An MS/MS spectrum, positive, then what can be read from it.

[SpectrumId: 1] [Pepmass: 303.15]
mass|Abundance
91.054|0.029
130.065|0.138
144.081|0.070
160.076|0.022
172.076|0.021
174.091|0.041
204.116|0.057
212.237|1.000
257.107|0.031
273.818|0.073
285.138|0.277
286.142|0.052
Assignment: Fragments with one fitting formula: 144.081 C10H10N+, 130.065 C9H8N+. RT 22.0 min.

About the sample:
Study organism: Bacteria
MS platform: LTQ Orbitrap
Study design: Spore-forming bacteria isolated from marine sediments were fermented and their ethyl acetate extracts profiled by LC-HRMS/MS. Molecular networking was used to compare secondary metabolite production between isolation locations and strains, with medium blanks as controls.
Strain: isolate KP120
Method: LTQ Orbitrap positive mode
Material: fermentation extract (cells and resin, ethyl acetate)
Medium: ISP-2 broth with sea salt
Data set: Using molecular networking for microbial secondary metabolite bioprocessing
Keywords: Actinomycetes, Bacillus
Repository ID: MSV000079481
